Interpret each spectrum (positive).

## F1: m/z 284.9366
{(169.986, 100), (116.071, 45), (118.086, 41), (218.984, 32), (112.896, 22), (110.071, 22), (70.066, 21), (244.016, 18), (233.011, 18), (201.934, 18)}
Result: Small ions: 70.066 C4H8N+. Formula: undetermined. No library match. RT 0.2 min.

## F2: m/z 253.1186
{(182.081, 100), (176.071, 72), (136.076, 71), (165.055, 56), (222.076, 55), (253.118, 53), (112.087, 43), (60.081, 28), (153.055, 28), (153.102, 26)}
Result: [M+H]+ of C12H16N2O4; a weak lead is CC(N)C(=O)NC(Cc1ccc(O)cc1)C(=O)O or something close to it. Likely class: Carboxylic acids and derivatives. RT 0.5 min.
Peak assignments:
- 253.118 precursor
- 222.076 C11H12NO4+ (loss of CH5N)
- 182.081 C9H12NO3+ (loss of C3H5NO)
- 176.071 C10H10NO2+ (loss of C2H7NO2)
- 165.055 C9H9O3+ (loss of C3H8N2O)
- 153.102 C8H13N2O+ (loss of C4H4O3)
- 153.055 C8H9O3+ (loss of C4H8N2O)
- 136.076 C8H10NO+ (loss of C4H7NO3)
- 60.081 C3H10N+ (loss of C9H7NO4)
Candidates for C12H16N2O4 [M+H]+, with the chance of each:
- CC(N)C(=O)NC(Cc1ccc(O)cc1)C(=O)O (0.41)
- CNCC(=O)NC(Cc1ccc(O)cc1)C(=O)O (0.06)
- H-Beta-Ala-Tyr-OH, NCCC(=O)NC(Cc1ccc(O)cc1)C(=O)O (0.05)
- other (0.48)

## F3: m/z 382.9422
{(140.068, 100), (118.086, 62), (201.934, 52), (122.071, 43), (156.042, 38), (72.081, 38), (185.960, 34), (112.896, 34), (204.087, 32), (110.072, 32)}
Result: Small ions: 122.071 C6H8N3+, 118.086 C5H12NO2+, 110.072 C5H8N3+, 72.081 C4H10N+. Formula: undetermined. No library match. RT 0.2 min.

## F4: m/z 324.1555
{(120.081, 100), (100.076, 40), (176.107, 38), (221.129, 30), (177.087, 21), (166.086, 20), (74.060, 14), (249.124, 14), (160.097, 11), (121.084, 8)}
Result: [M+H]+ of C15H21N3O5; a weak lead is Phe-Thr-Gly, CC(O)C(NC(=O)C(N)Cc1ccccc1)C(=O)NCC(=O)O or something close to it. RT 0.5 min.
Peak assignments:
- 249.124 C13H17N2O3+ (loss of C2H5NO2)
- 221.129 C12H17N2O2+ (loss of C3H5NO3)
- 177.087 C6H13N2O4+ (loss of C9H9NO)
- 176.107 C11H14NO+ (loss of C4H8N2O4)
- 166.086 C9H12NO2+ (loss of C6H10N2O3)
- 160.097 C7H14NO3+ (loss of C8H8N2O2)
- 120.081 C8H10N+
- 100.076 C5H10NO+
- 74.060 C3H8NO+
Candidates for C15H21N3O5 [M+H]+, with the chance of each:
- Phe-Thr-Gly, CC(O)C(NC(=O)C(N)Cc1ccccc1)C(=O)NCC(=O)O (0.51)
- other (0.49)

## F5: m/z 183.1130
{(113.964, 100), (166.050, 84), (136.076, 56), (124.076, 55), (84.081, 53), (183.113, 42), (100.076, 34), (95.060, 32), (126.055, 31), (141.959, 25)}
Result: The ion is C9H15N2O2+. A better scan would help confirm this. RT 0.5 min.
Peak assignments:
- 183.113 precursor
- 136.076 C8H10NO+ (loss of CH5NO)
- 126.055 C6H8NO2+ (loss of C3H7N)
- 124.076 C7H10NO+ (loss of C2H5NO)
- 100.076 C5H10NO+ (loss of C4H5NO)
- 95.060 C5H7N2+ (loss of C4H8O2)
- 84.081 C5H10N+ (loss of C4H5NO2)
Candidates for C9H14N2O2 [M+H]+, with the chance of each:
- CC(=O)NCCCN1CC=CC1=O (in silico) (0.07)
- CC#CC(=O)NCCCNC(C)=O (in silico) (0.03)
- other (0.90)

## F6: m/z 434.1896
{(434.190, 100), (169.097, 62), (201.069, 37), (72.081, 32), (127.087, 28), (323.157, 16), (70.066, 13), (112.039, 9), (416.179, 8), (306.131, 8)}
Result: C17H32N5O4S2+; most likely C17H31N5O4S2 as [M+H]+. No structure assigned. Likely class: Carboxylic acids and derivatives. RT 0.4 min.
Peak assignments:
- 434.190 precursor
- 416.179 C17H30N5O3S2+ (loss of H2O)
- 323.157 C12H27N4O2S2+ (loss of C5H5NO2)
- 306.131 C12H24N3O2S2+ (loss of C5H8N2O2)
- 169.097 C8H13N2O2+
- 127.087 C6H11N2O+
- 112.039 C5H6NO2+
- 72.081 C4H10N+
- 70.066 C4H8N+

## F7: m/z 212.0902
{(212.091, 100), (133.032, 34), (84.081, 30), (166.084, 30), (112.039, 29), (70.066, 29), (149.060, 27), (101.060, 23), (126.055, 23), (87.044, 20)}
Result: Losses from the precursor: CH2O2 to 166.084. Small ions: 126.055 C6H8NO2+, 112.039 C5H6NO2+, 101.060 C5H9O2+, 87.044 C4H7O2+, 84.081 C5H10N+, 70.066 C4H8N+. Formula: undetermined. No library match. RT 0.5 min.

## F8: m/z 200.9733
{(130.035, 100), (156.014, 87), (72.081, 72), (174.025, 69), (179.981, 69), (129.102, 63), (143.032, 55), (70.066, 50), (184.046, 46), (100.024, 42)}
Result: Formula: undetermined. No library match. RT 0.2 min.

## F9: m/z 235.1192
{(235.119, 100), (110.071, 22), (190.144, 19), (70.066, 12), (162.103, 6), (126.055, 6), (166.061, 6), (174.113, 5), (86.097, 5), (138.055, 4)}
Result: [M+H]+ of C11H14N4O2, probably Cyclo(his-pro), O=C1C(Cc2cnc[nH]2)N=C(O)C2CCCN12. Likely class: Carboxylic acids and derivatives. RT 0.3 min.
Peak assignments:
- 235.119 precursor
- 166.061 C7H8N3O2+ (loss of C4H7N)
- 162.103 C9H12N3+ (loss of C2H3NO2)
- 138.055 C7H8NO2+ (loss of C4H7N3)
- 126.055 C6H8NO2+ (loss of C5H7N3)
- 110.071 C5H8N3+ histidine immonium
- 86.097 C5H12N+ (loss of C6H3N3O2)
- 70.066 C4H8N+ pyrrolinium (proline/pyrrolidine immonium)
Candidates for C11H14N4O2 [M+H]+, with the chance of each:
- Cyclo(his-pro), O=C1C(Cc2cnc[nH]2)N=C(O)C2CCCN12 (0.79)
- other (0.21)

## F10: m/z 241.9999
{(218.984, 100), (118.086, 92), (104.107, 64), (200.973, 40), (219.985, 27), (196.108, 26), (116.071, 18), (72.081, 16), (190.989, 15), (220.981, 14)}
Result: Reads as inorganic or metal-containing ion. A better scan would help confirm this. RT 0.2 min.

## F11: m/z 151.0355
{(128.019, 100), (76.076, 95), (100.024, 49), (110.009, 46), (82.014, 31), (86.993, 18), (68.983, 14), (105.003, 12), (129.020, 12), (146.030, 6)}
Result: Likely magnesium adduct ion: MgC5H7N2O2+. A better scan would help confirm this. RT 0.2 min.

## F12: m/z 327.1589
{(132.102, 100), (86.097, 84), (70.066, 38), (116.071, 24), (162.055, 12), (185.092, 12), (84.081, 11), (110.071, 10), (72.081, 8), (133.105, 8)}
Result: Small ions: 132.102 C6H14NO2+, 116.071 C5H10NO2+, 110.071 C5H8N3+, 86.097 C5H12N+, 84.081 C5H10N+, 72.081 C4H10N+, 70.066 C4H8N+. Ranked ion formulas (unconfirmed): C12H27N2O6S+, score 0.10. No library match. RT 0.4 min.

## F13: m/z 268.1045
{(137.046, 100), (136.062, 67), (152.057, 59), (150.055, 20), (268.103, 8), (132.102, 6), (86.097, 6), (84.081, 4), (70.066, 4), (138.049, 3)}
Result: [M+H]+ of C10H13N5O4, probably Adenosine, Nc1ncnc2c1ncn2C1OC(CO)C(O)C1O. Likely class: Purine nucleosides. RT 0.4 min.
Peak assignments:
- 268.103 precursor
- 152.057 C5H6N5O+ (loss of C5H8O3)
- 150.055 C8H8NO2+ (loss of C2H6N4O2)
- 137.046 C5H5N4O+ (loss of C5H9NO3)
- 136.062 C5H6N5+ protonated adenine
- 84.081 C5H10N+ (loss of C5H4N4O4)
Candidates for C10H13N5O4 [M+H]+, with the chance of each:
- Adenosine, Nc1ncnc2c1ncn2C1OC(CO)C(O)C1O (0.77)
- other (0.23)

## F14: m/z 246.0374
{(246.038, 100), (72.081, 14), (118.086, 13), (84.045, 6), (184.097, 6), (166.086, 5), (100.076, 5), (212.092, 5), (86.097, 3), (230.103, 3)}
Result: The ion is C10H9NNaO5+. Another ion of the same compound would help confirm this. RT 0.5 min.

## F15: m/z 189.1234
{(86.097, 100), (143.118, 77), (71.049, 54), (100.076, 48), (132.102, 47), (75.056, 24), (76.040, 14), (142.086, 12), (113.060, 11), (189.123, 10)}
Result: [M+H]+ of C8H16N2O3; a weak lead is Gly-Ile, CCC(C)C(NC(=O)CN)C(=O)O or something close to it. Likely class: Carboxylic acids and derivatives. RT 0.6 min.
Peak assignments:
- 189.123 precursor
- 143.118 C7H15N2O+ (loss of CH2O2)
- 142.086 C7H12NO2+ (loss of CH5NO)
- 132.102 C6H14NO2+ (loss of C2H3NO)
- 113.060 C6H9O2+ (loss of C2H8N2O)
- 100.076 C5H10NO+ (loss of C3H7NO2)
- 86.097 C5H12N+ (loss of C3H5NO3)
- 76.040 C2H6NO2+ (loss of C6H11NO)
- 75.056 C2H7N2O+ (loss of C6H10O2)
- 71.049 C4H7O+ (loss of C4H10N2O2)
Candidates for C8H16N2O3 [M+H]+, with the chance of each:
- Gly-Ile, CCC(C)C(NC(=O)CN)C(=O)O (0.54)
- Gly-Leu, CC(C)CC(NC(=O)CN)C(=O)O (0.06)
- other (0.40)

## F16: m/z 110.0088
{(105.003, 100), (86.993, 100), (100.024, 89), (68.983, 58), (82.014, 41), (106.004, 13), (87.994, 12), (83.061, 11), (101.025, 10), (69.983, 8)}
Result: Likely magnesium adduct ion: MgC3H4NO2+. RT 0.3 min.

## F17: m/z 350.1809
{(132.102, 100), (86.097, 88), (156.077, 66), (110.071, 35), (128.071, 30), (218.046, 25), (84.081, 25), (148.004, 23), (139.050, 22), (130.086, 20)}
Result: Best ion formula, uncertain: C15H28NO8+. Another ion of the same compound would help confirm this. RT 0.4 min.
Peak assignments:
- 132.102 C6H14NO2+
- 130.086 C6H12NO2+
- 128.071 C6H10NO2+
- 86.097 C5H12N+
- 84.081 C5H10N+

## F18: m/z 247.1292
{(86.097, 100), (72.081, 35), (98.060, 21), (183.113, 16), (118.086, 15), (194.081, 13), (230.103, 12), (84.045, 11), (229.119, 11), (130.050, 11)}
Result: C10H19N2O5+; most likely C10H18N2O5 as [M+H]+. No structure assigned. Likely class: Carboxylic acids and derivatives. RT 0.3 min.
Peak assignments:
- 230.103 C10H16NO5+ (loss of NH3)
- 229.119 C10H17N2O4+ (loss of H2O)
- 194.081 C10H12NO3+ (loss of 2 H2O + NH3)
- 183.113 C9H15N2O2+ (loss of CH2O2 + H2O)
- 130.050 C5H8NO3+ (loss of C5H11NO2)
- 118.086 C5H12NO2+ (loss of C5H7NO3)
- 98.060 C5H8NO+ (loss of C5H11NO4)
- 86.097 C5H12N+ (loss of C5H7NO5)
- 84.045 C4H6NO+ (loss of C6H13NO4)
- 72.081 C4H10N+ (loss of C6H9NO5)
Candidates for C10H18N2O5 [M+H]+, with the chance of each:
- Ile-Asp, CCC(C)C(N)C(=O)NC(CC(=O)O)C(=O)O (0.13)
- Leu-Asp, CC(C)CC(N)C(=O)NC(CC(=O)O)C(=O)O (0.11)
- Asp-Ile, CCC(C)C(NC(=O)C(N)CC(=O)O)C(=O)O (0.07)
- other (0.69)

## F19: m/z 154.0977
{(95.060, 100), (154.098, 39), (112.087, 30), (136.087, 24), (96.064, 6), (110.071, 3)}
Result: [M+H]+ of C7H11N3O, probably N-Acetylhistamine, CC(=O)NCCc1c[nH]cn1. RT 0.3 min.
Peak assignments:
- 154.098 precursor
- 136.087 C7H10N3+ (loss of H2O)
- 112.087 C5H10N3+ (loss of C2H2O)
- 95.060 C5H7N2+ from *CCc1c[nH]cn1
Candidates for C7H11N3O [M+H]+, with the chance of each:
- N-Acetylhistamine, CC(=O)NCCc1c[nH]cn1 (0.88)
- other (0.12)

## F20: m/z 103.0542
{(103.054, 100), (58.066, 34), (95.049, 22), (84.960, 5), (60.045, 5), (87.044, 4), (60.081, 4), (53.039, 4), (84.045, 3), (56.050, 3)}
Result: Best ion formula, uncertain: C8H7+. Another ion of the same compound would help confirm this. RT 0.5 min.

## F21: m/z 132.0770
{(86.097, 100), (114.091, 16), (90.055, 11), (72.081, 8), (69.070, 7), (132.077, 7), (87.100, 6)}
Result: The ion is C4H10N3O2+. Much of the strong signal is not assigned to this ion. RT 0.3 min.

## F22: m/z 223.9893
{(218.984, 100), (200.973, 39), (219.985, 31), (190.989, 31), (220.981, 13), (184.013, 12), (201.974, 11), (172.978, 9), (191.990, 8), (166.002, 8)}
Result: Reads as metal adduct ion. RT 0.2 min.

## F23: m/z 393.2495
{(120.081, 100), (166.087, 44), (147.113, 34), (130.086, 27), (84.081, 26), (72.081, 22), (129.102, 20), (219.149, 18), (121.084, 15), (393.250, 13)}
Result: [M+H]+ of C20H32N4O4; a weak lead is phenylalanylvalyllysine, CC(C)C(NC(=O)C(N)Cc1ccccc1)C(=O)NC(CCCCN)C(=O)O or something close to it. Likely class: Polypeptides. RT 0.5 min.
Peak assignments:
- 393.250 precursor
- 219.149 C13H19N2O+ (loss of C7H14N2O3)
- 166.087 C9H12NO2+
- 147.113 C6H15N2O2+
- 130.086 C6H12NO2+
- 129.102 C6H13N2O+
- 120.081 C8H10N+
- 84.081 C5H10N+
- 72.081 C4H10N+
Candidates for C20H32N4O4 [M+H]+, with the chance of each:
- phenylalanylvalyllysine, CC(C)C(NC(=O)C(N)Cc1ccccc1)C(=O)NC(CCCCN)C(=O)O (0.11)
- valylphenylalanyllysine, CC(C)C(N)C(=O)NC(Cc1ccccc1)C(=O)NC(CCCCN)C(=O)O (0.04)
- other (0.85)

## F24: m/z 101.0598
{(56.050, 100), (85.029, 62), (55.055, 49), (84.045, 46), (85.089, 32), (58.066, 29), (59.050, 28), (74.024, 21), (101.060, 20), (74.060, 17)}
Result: Losses from the precursor: C2H2O to 59.050, CH2O2 to 55.055. Small ions: 85.029 C4H5O2+, 59.050 C3H7O+, 56.050 C3H6N+. Formula: undetermined. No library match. RT 0.3 min.

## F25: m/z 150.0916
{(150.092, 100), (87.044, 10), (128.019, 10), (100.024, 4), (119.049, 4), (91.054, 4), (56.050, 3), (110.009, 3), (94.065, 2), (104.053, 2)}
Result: Best ion formula, uncertain: C9H12NO+. RT 0.4 min.

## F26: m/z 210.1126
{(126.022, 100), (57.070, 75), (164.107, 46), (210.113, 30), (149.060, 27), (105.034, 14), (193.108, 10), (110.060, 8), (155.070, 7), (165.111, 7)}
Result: The ion is C11H16NO3+. RT 0.6 min.
Peak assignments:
- 210.113 precursor
- 164.107 C10H14NO+ (loss of CH2O2)
- 155.070 C8H11O3+ (loss of C3H5N)
- 149.060 C9H9O2+ (loss of C2H7NO)
- 110.060 C6H8NO+ (loss of C5H8O2)
- 105.034 C7H5O+ (loss of C4H11NO2)
- 57.070 C4H9+ (loss of C7H7NO3)

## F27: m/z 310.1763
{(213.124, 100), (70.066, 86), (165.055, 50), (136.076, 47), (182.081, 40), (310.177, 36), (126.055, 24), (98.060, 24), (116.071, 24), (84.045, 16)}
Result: [M+H]+ of C15H23N3O4; probably Pro-Pro-Pro, O=C(O)C1CCCN1C(=O)C1CCCN1C(=O)C1CCCN1 or a near isomer. Likely class: Polypeptides. RT 0.5 min.
Peak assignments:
- 310.177 precursor
- 213.124 C10H17N2O3+ (loss of C5H7NO)
- 182.081 C9H12NO3+ (loss of C6H12N2O)
- 165.055 C9H9O3+ (loss of C6H15N3O)
- 136.076 C8H10NO+ (loss of C7H14N2O3)
- 126.055 C6H8NO2+ (loss of C9H16N2O2)
- 116.071 C5H10NO2+ (loss of C10H14N2O2)
- 98.060 C5H8NO+
- 84.045 C4H6NO+
- 70.066 C4H8N+
Candidates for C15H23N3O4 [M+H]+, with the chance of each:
- Pro-Pro-Pro, O=C(O)C1CCCN1C(=O)C1CCCN1C(=O)C1CCCN1 (0.74)
- other (0.26)

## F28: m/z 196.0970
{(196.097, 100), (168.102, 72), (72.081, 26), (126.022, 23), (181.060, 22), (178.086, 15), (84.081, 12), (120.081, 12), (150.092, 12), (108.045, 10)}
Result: C10H14NO3+; most likely C10H13NO3 as [M+H]+. No structure assigned. RT 0.5 min.
Peak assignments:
- 196.097 precursor
- 178.086 C10H12NO2+ (loss of H2O)
- 168.102 C9H14NO2+ (loss of CO)
- 150.092 C9H12NO+ (loss of CH2O2)
- 120.081 C8H10N+ (loss of C2H4O3)
- 108.045 C6H6NO+ (loss of C4H8O2)
- 84.081 C5H10N+ (loss of C5H4O3)
- 72.081 C4H10N+ (loss of C6H4O3)

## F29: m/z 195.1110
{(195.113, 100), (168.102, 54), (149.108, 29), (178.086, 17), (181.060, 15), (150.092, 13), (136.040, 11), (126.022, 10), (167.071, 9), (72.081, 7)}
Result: Small ions: 72.081 C4H10N+. Formula: undetermined. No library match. RT 0.5 min.

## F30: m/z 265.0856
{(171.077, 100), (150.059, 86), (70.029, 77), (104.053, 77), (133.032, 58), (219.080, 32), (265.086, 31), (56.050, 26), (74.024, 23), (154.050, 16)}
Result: [M+H]+ of C9H16N2O5S, probably CSCCC(NC(=O)CC(N)C(=O)O)C(=O)O. RT 0.4 min.
Peak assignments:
- 265.086 precursor
- 219.080 C8H15N2O3S+ (loss of CH2O2)
- 171.077 C7H11N2O3+ (loss of C2H6O2S)
- 154.050 C7H8NO3+ (loss of C2H9NO2S)
- 150.059 C5H12NO2S+ from *NC(CCSC)C(=O)O
- 133.032 C5H9O2S+ from *C(CCSC)C(=O)O
- 104.053 C4H10NS+ (loss of C5H7NO5)
- 74.024 C2H4NO2+ (loss of C7H13NO3S)
- 70.029 C3H4NO+ (loss of C6H13NO4S)
- 56.050 C3H6N+
Candidates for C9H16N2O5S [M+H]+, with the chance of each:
- CSCCC(NC(=O)CC(N)C(=O)O)C(=O)O (0.79)
- other (0.21)

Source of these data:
Organism: Mus musculus
Mass spectrometer: Q Exactive
Preparation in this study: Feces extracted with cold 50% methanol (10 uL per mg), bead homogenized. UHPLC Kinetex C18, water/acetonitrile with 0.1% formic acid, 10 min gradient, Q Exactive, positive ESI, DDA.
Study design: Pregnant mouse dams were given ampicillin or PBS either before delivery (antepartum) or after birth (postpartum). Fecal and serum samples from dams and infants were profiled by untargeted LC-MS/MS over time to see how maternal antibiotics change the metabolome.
Sample metadata: method: C18 positive mode DDA Q Exactive; material: feces
Dataset: Maternal Infant Mouse Antibiotics
